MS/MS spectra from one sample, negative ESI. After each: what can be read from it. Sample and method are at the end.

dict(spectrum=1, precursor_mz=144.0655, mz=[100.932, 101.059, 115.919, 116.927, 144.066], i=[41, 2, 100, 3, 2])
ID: Reads as inorganic or metal-containing ion. Elutes at 11.7 min. CE 21.5.

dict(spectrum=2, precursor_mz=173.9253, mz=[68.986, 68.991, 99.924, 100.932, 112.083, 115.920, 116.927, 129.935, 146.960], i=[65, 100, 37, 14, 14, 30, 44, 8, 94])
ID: Reads as inorganic or metal-containing ion. Elutes at 11.7 min. CE 21.5.

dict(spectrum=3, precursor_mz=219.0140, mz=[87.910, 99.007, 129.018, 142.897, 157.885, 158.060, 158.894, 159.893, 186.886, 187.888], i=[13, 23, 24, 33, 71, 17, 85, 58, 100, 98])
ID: Reads as inorganic or metal-containing ion. Elutes at 11.7 min. CE 21.5.

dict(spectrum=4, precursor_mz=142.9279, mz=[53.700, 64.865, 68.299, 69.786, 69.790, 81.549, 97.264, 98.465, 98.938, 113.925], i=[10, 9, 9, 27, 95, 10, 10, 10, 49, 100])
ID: Reads as inorganic or metal-containing ion. A better scan would help confirm this. Elutes at 11.7 min. CE 21.5.

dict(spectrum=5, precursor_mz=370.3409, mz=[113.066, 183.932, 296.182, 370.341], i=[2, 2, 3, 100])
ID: Ion formula C23H45O3-; adduct and structure open. The selected precursor is its M+1 isotope peak. The spectrum may be mixed. Elutes at 11.8 min. CE 21.5.

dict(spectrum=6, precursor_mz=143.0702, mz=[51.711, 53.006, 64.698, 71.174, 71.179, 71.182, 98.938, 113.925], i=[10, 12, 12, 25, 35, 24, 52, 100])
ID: Reads as inorganic or metal-containing ion. A better scan would help confirm this. The spectrum may be mixed. Elutes at 11.8 min. CE 21.5.

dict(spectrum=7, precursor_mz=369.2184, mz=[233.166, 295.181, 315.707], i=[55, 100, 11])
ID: Tentative composition C22H29N2O3-. Elutes at 11.8 min. CE 21.5.
Annotated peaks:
- 233.166 C14H21N2O-
- 295.181 C19H23N2O- loss of C3H6O2

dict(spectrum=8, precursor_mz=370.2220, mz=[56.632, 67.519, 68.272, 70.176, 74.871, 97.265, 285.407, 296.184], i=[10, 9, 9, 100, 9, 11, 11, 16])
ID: Tentative composition C22H29N2O3-. The selected precursor is its M+1 isotope peak. Elutes at 11.8 min. CE 21.5.

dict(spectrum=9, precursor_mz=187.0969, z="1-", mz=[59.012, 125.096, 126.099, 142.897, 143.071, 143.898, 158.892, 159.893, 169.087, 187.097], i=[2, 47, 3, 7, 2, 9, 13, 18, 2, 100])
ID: Reads as inorganic or metal-containing ion. A better scan would help confirm this. Elutes at 11.8 min. CE 21.5.

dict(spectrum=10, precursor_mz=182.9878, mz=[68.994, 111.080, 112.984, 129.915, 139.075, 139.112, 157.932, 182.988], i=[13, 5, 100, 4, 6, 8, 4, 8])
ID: Reads as inorganic or metal-containing ion. A better scan would help confirm this. Elutes at 11.8 min. CE 21.5.

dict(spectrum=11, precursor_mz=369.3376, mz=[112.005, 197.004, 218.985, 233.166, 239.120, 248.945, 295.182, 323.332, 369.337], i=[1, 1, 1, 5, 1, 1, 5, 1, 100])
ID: Tentative composition C23H45O3-. The spectrum may be mixed. Elutes at 11.8 min. CE 21.5.

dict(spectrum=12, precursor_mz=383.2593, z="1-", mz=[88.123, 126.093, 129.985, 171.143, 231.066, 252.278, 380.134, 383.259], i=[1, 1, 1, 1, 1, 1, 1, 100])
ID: Ion formula C25H35O3-; adduct and structure open. A better scan would help confirm this. Elutes at 11.8 min. CE 21.5.

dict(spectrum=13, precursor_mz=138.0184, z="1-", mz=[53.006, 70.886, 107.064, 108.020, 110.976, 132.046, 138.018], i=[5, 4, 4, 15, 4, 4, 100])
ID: Reads as inorganic or metal-containing ion. A better scan would help confirm this. Elutes at 11.8 min. CE 21.5.

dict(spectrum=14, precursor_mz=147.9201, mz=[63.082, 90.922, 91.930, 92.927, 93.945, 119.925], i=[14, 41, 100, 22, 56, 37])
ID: Reads as inorganic or metal-containing ion. Elutes at 11.8 min. CE 21.5.

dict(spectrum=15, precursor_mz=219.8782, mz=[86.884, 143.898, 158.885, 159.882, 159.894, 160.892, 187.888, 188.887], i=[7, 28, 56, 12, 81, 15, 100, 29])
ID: Reads as inorganic or metal-containing ion. Elutes at 11.8 min. CE 21.5.

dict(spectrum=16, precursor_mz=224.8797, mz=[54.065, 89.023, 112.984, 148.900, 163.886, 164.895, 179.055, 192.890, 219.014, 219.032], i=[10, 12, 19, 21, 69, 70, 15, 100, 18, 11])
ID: Reads as inorganic or metal-containing ion. Elutes at 11.9 min. CE 21.5.

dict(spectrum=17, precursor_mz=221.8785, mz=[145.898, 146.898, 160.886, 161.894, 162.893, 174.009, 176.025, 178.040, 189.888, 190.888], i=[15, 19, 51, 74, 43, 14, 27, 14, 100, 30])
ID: Reads as inorganic or metal-containing ion. Elutes at 11.9 min. CE 21.5.

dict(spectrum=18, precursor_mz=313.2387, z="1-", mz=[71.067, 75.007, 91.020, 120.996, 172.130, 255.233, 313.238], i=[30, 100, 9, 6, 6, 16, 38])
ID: C18H33O4-; most likely C18H34O4 as [M-H]-. No structure assigned. Some main peaks are unassigned, so the spectrum may be mixed. Elutes at 11.9 min. CE 21.5.

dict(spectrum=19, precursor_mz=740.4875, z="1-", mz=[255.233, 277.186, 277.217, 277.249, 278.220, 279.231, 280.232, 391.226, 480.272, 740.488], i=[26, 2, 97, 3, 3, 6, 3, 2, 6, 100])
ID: [M-H]- of C40H72NO9P; a weak lead is CCC=CCC=CCC=CCCCCCCCCCC(=O)OCC(COP(=O)(O)OCCNC(=O)CCCCCCCCCCC)OC(=O)CC or something close to it. Likely class: Glycerophospholipids. Elutes at 11.9 min. CE 21.5.
Annotated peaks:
- 255.233 C16H31O2-
- 277.217 C18H29O2-
- 480.272 C22H43NO8P-
- 740.488 C40H71NO9P- precursor

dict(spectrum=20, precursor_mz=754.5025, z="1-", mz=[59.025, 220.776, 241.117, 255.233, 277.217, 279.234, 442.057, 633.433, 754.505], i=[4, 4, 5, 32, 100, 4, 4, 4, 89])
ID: C41H73NO9P-; most likely C41H74NO9P as [M-H]-. No structure assigned. Elutes at 11.9 min. CE 21.5.
Annotated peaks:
- 255.233 C16H31O2-
- 277.217 C18H29O2-
- 754.505 C41H73NO9P- precursor
Ranked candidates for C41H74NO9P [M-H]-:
- CCC=CCC=CCC=CCCCCCCCC(=O)OC(COC(=O)CCCCCCCCCCCCCCC)COP(=O)(O)OCCNC(C)=O (in silico): 0.08
- CCC=CCC=CCC=CCCCCCCCC(=O)OCC(COP(=O)(O)OCCNC(=O)CCCCC)OC(=O)CCCCCCCCCCC: 0.05
- none of these: 0.87

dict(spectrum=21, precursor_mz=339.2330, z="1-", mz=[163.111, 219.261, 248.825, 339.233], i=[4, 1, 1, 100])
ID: Tentative composition C23H31O2-. Elutes at 11.9 min. CE 21.5.

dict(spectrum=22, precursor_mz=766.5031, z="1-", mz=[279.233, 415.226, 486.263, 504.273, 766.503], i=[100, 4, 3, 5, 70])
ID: C42H73NO9P-; most likely C42H74NO9P as [M-H]-. No structure assigned. Likely class: Glycerophospholipids. Elutes at 11.9 min. CE 21.5.
Annotated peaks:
- 279.233 C18H31O2-
- 504.273 C24H43NO8P-
- 766.503 C42H73NO9P- precursor
Ranked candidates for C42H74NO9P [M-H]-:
- CCCCCC=CCC=CCCCCCCCC(=O)OCC(COP(=O)(O)OCCNC=O)OC(=O)CCCCCCCC=CCC=CCCCCC (in silico): 0.15
- none of these: 0.85

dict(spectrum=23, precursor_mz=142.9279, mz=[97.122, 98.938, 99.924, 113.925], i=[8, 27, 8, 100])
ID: Reads as inorganic or metal-containing ion. Elutes at 11.9 min. CE 21.5.

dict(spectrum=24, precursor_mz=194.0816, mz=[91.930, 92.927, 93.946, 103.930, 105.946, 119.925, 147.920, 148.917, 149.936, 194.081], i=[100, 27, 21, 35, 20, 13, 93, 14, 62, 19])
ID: Reads as inorganic or metal-containing ion. The spectrum may be mixed. Elutes at 11.9 min. CE 21.5.

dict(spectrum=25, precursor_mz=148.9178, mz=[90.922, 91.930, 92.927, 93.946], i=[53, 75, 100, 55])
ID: Reads as inorganic or metal-containing ion. Elutes at 11.9 min. CE 21.5.

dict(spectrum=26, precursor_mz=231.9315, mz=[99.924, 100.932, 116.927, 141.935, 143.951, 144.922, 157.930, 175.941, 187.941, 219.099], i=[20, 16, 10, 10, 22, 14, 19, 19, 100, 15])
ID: Reads as inorganic or metal-containing ion. Elutes at 12.0 min. CE 21.5.

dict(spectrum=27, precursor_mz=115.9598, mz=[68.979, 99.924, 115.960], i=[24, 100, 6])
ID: Reads as inorganic or metal-containing ion. A better scan would help confirm this. The spectrum may be mixed. Elutes at 12.0 min. CE 21.5.

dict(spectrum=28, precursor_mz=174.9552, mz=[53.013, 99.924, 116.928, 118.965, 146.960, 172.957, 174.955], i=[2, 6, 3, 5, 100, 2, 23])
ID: Tentative composition C4ClN2O4-. Elutes at 12.0 min. CE 21.5.
Annotated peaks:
- 118.965 C2ClN2O2- loss of C2O2
- 146.960 C3ClN2O3- loss of CO
- 174.955 C4ClN2O4- precursor
Ranked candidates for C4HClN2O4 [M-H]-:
- 1-chloro-1,3-diazinane-2,4,5,6-tetrone, O=C1NC(=O)N(Cl)C(=O)C1=O: 0.13
- O=C1NC(=O)C(=O)N(Cl)C1=O (in silico): 0.09
- none of these: 0.78

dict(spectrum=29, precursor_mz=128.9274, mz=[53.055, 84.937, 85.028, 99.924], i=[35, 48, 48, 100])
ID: Reads as inorganic or metal-containing ion. A better scan would help confirm this. The spectrum may be mixed. Elutes at 12.0 min. CE 21.5.

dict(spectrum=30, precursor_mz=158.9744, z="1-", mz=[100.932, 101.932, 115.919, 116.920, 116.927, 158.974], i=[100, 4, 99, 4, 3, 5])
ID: Reads as inorganic or metal-containing ion. Elutes at 12.0 min. CE 21.5.

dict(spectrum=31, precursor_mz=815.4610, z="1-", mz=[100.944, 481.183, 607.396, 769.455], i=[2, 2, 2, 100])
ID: Tentative composition C45H67O13-. A better scan would help confirm this. Elutes at 12.0 min. CE 21.5.
Annotated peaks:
- 769.455 C44H65O11- loss of CH2O2

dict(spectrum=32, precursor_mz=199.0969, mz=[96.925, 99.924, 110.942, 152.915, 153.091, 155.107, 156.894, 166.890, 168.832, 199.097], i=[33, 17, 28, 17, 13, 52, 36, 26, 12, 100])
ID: Mass differences fit CO2 to 155.107, CH2O2 to 153.091. Elutes at 12.0 min. CE 21.5.

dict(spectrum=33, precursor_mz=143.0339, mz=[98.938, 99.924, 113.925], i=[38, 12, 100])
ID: Reads as inorganic or metal-containing ion. The spectrum may be mixed. Elutes at 12.0 min. CE 21.5.

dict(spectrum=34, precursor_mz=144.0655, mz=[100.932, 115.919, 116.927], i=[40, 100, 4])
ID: Reads as inorganic or metal-containing ion. Elutes at 12.1 min. CE 21.5.

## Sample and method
Sample origin: Solanum lycopersicum
Acquired on: Thermo Q Exactive Plus Orbitrap
Preparation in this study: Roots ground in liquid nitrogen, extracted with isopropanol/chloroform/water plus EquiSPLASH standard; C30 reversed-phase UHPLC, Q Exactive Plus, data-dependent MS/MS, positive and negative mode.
Sample metadata: material: roots; method: C30 reversed phase, negative mode; strain: Moneymaker; extract: isopropanol/chloroform/methanol lipid extraction; treatment: hypoxia (48 h waterlogging)
Study: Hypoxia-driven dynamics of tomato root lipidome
